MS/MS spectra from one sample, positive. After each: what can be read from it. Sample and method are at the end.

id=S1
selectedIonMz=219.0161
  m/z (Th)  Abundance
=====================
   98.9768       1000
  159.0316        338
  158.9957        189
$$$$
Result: Likely metal adduct ion. Confidence 0.66. Elutes at 18.5 min.

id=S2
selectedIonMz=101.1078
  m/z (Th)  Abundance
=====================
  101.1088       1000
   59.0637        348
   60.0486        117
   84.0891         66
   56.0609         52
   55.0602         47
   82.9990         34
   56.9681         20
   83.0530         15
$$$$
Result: Best ion formula, uncertain: C5H13N2+. May be an in-source fragment. Elutes at 18.6 min.

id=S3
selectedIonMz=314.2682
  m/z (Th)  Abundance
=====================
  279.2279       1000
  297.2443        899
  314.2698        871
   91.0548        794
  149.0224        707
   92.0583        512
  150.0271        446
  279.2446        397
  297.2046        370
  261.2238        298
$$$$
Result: Composition C18H36NO3+; not identified further. This scan alone may not settle the call. Elutes at 18.2 min.

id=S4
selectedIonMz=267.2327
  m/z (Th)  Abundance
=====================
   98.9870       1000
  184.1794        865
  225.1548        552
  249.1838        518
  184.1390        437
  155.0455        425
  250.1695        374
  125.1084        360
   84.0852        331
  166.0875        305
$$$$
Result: Formula: undetermined. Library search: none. Elutes at 18.1 min.

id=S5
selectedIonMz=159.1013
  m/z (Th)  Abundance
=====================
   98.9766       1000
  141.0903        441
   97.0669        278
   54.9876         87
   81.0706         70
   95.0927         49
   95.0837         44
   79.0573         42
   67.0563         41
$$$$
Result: Composition C8H15O3+; not identified further. Another ion of the same compound would help confirm this. Some main peaks are unassigned, so the spectrum may be mixed. Elutes at 18.2 min.

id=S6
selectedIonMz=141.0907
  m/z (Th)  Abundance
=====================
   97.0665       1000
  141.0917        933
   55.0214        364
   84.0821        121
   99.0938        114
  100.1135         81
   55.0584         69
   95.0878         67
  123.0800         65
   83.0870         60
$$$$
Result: By mass alone: 84.0821 C5H10N+, 83.0870 C6H11+. Formula: undetermined. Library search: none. Elutes at 18.8 min.

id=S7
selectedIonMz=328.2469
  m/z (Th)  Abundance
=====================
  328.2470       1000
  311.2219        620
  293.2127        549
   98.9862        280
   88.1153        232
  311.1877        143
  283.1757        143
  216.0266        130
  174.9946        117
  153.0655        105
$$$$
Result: Best ion formula, uncertain: C18H34NO4+. Elutes at 17.9 min.

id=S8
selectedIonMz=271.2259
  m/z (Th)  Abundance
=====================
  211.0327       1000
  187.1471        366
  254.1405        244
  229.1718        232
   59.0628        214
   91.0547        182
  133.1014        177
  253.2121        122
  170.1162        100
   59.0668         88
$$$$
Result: Formula: undetermined. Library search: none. Elutes at 18.4 min.

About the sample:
Source: Homo sapiens
Sample: time: 7 days; material: white adipose tissue; dose: 1 uM; method: positive ion mode
Study: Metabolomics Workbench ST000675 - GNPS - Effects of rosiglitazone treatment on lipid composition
